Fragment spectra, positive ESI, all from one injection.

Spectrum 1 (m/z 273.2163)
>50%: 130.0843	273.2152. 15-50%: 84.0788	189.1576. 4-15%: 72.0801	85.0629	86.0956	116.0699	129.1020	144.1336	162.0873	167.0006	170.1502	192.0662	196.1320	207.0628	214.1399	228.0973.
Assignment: Fragments with one fitting formula: 116.0699 C5H10NO2+, 86.0956 C5H12N+, 72.0801 C4H10N+. Retention 47 s.

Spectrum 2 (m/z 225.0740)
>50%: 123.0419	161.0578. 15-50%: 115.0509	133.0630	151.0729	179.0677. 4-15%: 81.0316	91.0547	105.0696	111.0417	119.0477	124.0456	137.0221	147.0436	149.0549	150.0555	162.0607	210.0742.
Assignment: Losses from the precursor: CH2O2 to 179.0677, CH2O2 + H2O to 161.0578, C2H2O3 to 151.0729. Fragments with one fitting formula: 105.0696 C8H9+. Candidate ion formulas, none certain: C9H14NaO5+, score 0.15. Retention 75 s.

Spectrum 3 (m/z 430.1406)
>50%: 285.0677. 15-50%: 286.0703	430.1396 [C21H24N3O5S+ (precursor)]. 4-15%: 172.0933	242.0268 [C13H8NO2S+]	252.0885	287.0610	311.0850 [C17H15N2O2S+]	331.1610. <4%: 234.0769	243.0302	244.0244	254.0937	278.0990	279.1082	312.0726	313.0870.
Assignment: Likely formula C21H23N3O5S ([M+H]+, ion C21H24N3O5S+). Class: Benzothiazepines. Retention 134 s.

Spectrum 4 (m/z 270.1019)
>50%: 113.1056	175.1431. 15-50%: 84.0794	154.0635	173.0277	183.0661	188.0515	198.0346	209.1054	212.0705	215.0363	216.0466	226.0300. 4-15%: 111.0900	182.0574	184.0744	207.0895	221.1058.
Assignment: No confident match or formula. Retention 142 s.

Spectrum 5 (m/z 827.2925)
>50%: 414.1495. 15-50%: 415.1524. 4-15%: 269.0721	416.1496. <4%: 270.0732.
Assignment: Best ion formula, uncertain: C42H47N6O8S2+. Another ion of the same compound would help confirm this. Retention 156 s.

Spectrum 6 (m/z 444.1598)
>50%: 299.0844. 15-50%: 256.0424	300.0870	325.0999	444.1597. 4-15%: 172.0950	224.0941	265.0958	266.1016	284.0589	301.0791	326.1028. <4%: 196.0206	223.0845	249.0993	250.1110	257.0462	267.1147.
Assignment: Candidate ion formulas, none certain: C22H26N3O5S+, score 0.38. Retention 165 s.

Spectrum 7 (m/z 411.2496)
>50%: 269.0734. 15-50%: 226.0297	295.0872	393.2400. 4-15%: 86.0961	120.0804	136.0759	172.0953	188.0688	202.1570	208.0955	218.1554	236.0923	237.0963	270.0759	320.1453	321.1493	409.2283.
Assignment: Losses from the precursor: H2O to 393.2400. Fragments with one fitting formula: 120.0804 C8H10N+, 86.0961 C5H12N+. Retention 169 s.

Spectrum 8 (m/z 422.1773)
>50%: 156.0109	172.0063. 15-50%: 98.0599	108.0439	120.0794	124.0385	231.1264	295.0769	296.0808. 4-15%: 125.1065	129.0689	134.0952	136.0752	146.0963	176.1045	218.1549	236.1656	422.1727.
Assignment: Best ion formula, uncertain: C21H28NO8+. Another ion of the same compound would help confirm this. Retention 203 s.

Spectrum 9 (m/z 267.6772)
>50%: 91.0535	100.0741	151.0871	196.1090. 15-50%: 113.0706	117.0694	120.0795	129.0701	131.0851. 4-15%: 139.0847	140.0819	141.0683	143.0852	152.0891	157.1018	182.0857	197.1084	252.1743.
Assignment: No confident match or formula. Retention 209 s.

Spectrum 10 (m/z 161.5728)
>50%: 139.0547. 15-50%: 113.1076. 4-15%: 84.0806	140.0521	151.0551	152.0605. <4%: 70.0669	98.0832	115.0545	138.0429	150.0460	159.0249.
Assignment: No confident match or formula. Retention 229 s.

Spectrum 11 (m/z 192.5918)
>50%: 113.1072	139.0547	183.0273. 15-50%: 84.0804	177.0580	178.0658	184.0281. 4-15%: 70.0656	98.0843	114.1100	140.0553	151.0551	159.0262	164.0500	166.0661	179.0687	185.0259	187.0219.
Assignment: Unknown. Retention 229 s.

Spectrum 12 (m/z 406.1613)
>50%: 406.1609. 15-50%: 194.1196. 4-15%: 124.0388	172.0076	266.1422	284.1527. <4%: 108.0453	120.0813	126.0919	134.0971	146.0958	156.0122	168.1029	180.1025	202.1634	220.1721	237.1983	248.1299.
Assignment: Fragments with one fitting formula: 134.0971 C9H12N+, 120.0813 C8H10N+, 108.0453 C6H6NO+. Often a marker: 120.0813 (phenylalanine immonium); isomers are possible. Candidate ion formulas, none certain: C20H28N3O2S2+, score 0.09. Retention 231 s.

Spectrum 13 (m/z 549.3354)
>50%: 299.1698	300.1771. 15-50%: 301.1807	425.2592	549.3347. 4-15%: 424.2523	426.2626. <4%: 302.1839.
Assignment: Candidate ion formulas, none certain: C30H49N2O5S+, score 0.08. Retention 272 s.

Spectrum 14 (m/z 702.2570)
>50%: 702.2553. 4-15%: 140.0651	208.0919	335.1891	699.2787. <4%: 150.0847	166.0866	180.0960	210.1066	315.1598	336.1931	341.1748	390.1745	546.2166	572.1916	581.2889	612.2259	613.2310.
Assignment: Candidate ion formulas, none certain: C26H44N3O19+, score 0.13. Retention 273 s.

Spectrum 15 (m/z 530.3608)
>50%: 156.0757 [C6H10N3O2+]	512.3505 [C30H46N3O4+ loss of H2O]	530.3616 [C30H48N3O5+ (precursor)]. 15-50%: 110.0707 [C5H8N3+]	362.2370	494.3375 [C30H44N3O3+ loss of 2 H2O]	513.3519. 4-15%: 156.0099	157.0778	166.0852 [C9H12NO2+]	202.1580 [C14H20N+]	275.0367	301.0460	344.2266	448.3347 [C29H42N3O+ loss of CH6O4]	466.3515	495.3453	514.3566.
Assignment: [M+H]+ of C30H47N3O5; probably His-DCA, CC(CCC(=O)NC(Cc1cnc[nH]1)C(=O)O)C1CCC2C3CCC4CC(O)CCC4(C)C3CC(O)C12C or a near isomer. Class: Steroids and steroid derivatives. Retention 281 s.

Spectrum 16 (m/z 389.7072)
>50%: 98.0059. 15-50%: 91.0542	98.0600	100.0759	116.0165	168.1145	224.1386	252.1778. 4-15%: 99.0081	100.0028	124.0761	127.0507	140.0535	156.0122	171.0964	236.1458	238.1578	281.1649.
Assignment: Fragments with one fitting formula: 100.0028 C3H2NO3+, 91.0542 C7H7+. Often a marker: 91.0542 (benzyl or tropylium); isomers are possible. Retention 286 s.

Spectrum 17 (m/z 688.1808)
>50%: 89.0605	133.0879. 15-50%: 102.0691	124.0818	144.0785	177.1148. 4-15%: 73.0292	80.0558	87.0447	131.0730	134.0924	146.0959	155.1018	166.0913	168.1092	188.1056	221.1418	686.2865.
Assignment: Fragments with one fitting formula: 89.0605 C4H9O2+, 87.0447 C4H7O2+, 73.0292 C3H5O2+. Often a marker: 89.0605 (polyethylene glycol unit); isomers are possible. Retention 288 s.

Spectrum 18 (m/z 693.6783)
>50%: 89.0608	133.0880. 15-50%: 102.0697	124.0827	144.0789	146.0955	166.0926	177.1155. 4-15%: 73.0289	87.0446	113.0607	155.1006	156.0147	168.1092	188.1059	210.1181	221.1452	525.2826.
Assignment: Fragments with one fitting formula: 113.0607 C6H9O2+, 89.0608 C4H9O2+, 87.0446 C4H7O2+, 73.0289 C3H5O2+. Often a marker: 89.0608 (polyethylene glycol unit); isomers are possible. Retention 289 s.

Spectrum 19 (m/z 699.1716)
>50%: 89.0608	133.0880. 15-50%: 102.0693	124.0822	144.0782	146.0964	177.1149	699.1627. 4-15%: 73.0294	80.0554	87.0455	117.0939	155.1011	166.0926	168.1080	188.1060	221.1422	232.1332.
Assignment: Fragments with one fitting formula: 146.0964 C10H12N+, 89.0608 C4H9O2+, 73.0294 C3H5O2+. Often a marker: 89.0608 (polyethylene glycol unit); isomers are possible. Retention 289 s.

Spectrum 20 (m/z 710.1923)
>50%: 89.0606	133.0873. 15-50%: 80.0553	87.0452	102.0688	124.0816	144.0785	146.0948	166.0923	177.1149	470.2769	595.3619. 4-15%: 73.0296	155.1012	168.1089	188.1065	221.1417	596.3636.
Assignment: Fragments with one fitting formula: 89.0606 C4H9O2+, 87.0452 C4H7O2+, 73.0296 C3H5O2+. Often a marker: 89.0606 (polyethylene glycol unit); isomers are possible. Retention 290 s.

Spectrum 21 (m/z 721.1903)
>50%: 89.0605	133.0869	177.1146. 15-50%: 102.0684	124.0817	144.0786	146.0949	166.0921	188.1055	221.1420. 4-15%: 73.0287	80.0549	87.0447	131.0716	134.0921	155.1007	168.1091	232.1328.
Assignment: Fragments with one fitting formula: 89.0605 C4H9O2+, 87.0447 C4H7O2+, 73.0287 C3H5O2+. Often a marker: 89.0605 (polyethylene glycol unit); isomers are possible. Retention 290 s.

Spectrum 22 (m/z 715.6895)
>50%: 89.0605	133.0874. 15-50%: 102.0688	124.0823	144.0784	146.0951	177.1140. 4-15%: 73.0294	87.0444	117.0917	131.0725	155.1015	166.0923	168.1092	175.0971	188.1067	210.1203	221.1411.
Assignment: Fragments with one fitting formula: 117.0917 C6H13O2+, 89.0605 C4H9O2+, 87.0444 C4H7O2+, 73.0294 C3H5O2+. Often a marker: 89.0605 (polyethylene glycol unit); isomers are possible. Retention 291 s.

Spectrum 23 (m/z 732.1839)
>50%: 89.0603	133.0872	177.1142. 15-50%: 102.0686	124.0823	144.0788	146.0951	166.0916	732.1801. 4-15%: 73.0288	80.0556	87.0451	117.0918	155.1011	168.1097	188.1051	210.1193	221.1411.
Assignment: Fragments with one fitting formula: 117.0918 C6H13O2+, 89.0603 C4H9O2+, 87.0451 C4H7O2+, 73.0288 C3H5O2+. Often a marker: 89.0603 (polyethylene glycol unit); isomers are possible. Retention 291 s.

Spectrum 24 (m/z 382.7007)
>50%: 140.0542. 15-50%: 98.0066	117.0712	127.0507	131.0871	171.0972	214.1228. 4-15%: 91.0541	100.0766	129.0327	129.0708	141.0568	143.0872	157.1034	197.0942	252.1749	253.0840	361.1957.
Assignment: Fragments with one fitting formula: 129.0708 C10H9+, 100.0766 C5H10NO+, 91.0541 C7H7+. Retention 291 s.

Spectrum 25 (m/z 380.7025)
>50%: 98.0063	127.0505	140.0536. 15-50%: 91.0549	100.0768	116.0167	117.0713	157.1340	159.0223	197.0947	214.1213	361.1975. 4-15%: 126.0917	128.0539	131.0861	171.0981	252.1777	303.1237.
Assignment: Fragments with one fitting formula: 131.0861 C10H11+, 100.0768 C5H10NO+, 91.0549 C7H7+. Often a marker: 91.0549 (benzyl or tropylium); isomers are possible. Retention 292 s.

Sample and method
Organism: Homo sapiens
MS platform: maXis
Preparation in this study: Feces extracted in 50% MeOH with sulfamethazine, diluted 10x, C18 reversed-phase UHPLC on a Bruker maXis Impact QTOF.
Study design: Fecal samples from people with HIV who use opioids and methamphetamine were profiled by untargeted metabolomics. Each sample was run with and without a buffer, alongside blanks and standard mixes. The design mainly compares the two preparations.
Extract: 50% methanol
Clinical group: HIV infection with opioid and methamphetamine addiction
Treatment: no buffer
Method: C18 RP-UHPLC, Bruker maXis Impact
Material: feces
Dataset: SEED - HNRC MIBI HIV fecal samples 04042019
